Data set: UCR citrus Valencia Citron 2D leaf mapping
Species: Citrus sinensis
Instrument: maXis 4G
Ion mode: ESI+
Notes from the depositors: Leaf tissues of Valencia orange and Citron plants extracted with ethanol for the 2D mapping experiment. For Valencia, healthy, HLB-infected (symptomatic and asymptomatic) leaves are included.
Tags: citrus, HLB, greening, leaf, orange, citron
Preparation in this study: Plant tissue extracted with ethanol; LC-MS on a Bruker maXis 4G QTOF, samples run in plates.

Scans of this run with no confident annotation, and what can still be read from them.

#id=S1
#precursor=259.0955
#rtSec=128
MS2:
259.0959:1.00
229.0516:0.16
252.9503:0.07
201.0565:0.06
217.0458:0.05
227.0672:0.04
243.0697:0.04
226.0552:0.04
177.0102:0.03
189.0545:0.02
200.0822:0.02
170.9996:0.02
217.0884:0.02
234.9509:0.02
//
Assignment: Ion formula probably C15H15O4+. May be an in-source fragment.

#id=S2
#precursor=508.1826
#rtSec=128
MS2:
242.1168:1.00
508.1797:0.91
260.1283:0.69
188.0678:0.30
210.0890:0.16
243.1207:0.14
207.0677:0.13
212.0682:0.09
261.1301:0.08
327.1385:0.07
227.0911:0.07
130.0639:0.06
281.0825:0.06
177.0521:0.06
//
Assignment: C24H30NO11+; most likely C24H29NO11 as [M+H]+. No structure assigned. Class: Quinolines and derivatives.
Fragment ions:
- 207.0677 = C14H9NO+•
- 210.0890 = C11H14O4+•
- 227.0911 = C11H15O5+
- 242.1168 = C15H16NO2+
- 260.1283 = C15H18NO3+
- 327.1385 = C23H19O2+ loss of CH11NO9
- 508.1797 = C24H30NO11+ precursor

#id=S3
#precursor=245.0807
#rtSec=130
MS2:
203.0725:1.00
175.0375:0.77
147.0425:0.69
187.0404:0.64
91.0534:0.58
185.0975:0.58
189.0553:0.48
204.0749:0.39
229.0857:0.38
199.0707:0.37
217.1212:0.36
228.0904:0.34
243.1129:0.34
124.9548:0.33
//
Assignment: Ion formula probably C14H13O4+.

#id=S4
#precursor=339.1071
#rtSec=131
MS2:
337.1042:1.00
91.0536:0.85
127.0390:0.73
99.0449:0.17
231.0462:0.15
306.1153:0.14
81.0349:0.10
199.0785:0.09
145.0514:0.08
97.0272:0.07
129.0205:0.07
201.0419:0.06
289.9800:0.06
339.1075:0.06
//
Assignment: C16H19O8+; most likely C16H18O8 as [M+H]+. No structure assigned. This scan alone may not settle the call.
Fragment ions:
- 91.0536 = C7H7+
- 99.0449 = C5H7O2+
- 127.0390 = C6H7O3+
- 339.1075 = C16H19O8+ precursor

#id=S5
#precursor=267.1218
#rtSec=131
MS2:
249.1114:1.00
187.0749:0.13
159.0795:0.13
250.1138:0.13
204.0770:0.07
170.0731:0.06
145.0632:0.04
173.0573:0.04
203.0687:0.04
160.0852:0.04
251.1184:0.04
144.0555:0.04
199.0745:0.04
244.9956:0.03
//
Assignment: C14H19O5+; most likely C14H18O5 as [M+H]+. No structure assigned. This scan alone may not settle the call.
Fragment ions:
- 159.0795 = C11H11O+ loss of C3H8O4
- 187.0749 = C12H11O2+ loss of C2H8O3
- 249.1114 = C14H17O4+ loss of H2O

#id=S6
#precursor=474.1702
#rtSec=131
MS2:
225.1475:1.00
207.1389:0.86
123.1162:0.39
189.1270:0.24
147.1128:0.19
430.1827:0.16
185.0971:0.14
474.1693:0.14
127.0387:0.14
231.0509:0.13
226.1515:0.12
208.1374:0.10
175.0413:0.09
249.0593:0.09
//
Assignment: Fragments with one fitting formula: 147.1128 C6H15N2O2+, 123.1162 C9H15+. No confident formula. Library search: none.

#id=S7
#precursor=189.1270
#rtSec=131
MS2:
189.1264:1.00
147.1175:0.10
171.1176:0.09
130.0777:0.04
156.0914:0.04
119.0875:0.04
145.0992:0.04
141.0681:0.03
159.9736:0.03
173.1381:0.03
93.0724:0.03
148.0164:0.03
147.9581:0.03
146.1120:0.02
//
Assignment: Ion formula C13H17O+; adduct and structure open. This scan alone may not settle the call.

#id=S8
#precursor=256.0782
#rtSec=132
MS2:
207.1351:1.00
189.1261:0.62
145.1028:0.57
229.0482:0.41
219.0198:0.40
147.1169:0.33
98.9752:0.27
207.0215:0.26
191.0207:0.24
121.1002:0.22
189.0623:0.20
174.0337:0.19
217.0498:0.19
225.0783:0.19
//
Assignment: No confident formula. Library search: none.

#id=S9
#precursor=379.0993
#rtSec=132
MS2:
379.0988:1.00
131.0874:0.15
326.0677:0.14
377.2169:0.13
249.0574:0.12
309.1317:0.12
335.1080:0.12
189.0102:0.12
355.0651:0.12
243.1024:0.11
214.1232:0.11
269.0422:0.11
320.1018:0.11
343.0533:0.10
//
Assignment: Ion formula probably C16H20NaO9+. Another ion of the same compound would help confirm this.

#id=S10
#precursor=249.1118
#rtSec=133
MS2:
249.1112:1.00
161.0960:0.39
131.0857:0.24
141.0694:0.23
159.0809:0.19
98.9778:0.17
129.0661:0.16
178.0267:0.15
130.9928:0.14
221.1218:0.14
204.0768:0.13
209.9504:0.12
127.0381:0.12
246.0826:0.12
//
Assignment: Ion formula C14H17O4+; adduct and structure open.

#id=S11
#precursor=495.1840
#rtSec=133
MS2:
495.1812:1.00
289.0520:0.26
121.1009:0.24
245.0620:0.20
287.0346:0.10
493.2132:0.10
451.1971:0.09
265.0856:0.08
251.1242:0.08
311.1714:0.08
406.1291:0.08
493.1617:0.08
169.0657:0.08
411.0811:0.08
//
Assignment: Ion formula C22H32NaO11+; adduct and structure open. This scan alone may not settle the call.

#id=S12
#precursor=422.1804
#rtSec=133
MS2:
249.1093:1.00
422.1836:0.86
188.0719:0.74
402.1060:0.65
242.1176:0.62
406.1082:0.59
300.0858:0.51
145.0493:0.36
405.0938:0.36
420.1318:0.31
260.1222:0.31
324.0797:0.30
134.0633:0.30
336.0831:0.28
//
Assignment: Losses from the precursor: C6H12O6 to 242.1176. No confident formula. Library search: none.

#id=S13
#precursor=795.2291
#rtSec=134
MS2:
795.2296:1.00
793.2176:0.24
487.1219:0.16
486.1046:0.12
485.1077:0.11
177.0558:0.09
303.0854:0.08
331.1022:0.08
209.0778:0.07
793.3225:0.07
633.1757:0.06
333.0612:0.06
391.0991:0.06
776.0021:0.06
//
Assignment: Ion formula probably C34H44NaO20+.
Fragment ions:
- 209.0778 = C9H14NaO4+
- 303.0854 = C16H15O6+
- 331.1022 = C14H19O9+
- 333.0612 = C16H13O8+
- 391.0991 = C17H20NaO9+
- 633.1757 = C28H34NaO15+ loss of C6H10O5
- 795.2296 = C34H44NaO20+ precursor

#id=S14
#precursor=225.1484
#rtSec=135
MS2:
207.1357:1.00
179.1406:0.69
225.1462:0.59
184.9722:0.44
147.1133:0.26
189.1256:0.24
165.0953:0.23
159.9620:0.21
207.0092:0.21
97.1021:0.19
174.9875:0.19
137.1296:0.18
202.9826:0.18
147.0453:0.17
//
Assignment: No confident formula. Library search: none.

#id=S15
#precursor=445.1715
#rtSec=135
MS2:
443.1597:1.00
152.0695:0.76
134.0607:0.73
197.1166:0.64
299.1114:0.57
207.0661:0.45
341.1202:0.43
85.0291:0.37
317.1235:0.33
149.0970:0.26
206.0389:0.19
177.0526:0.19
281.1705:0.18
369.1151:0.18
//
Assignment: Ion formula probably C20H29O11+. This scan alone may not settle the call. Much of the strong signal is not assigned to this ion.
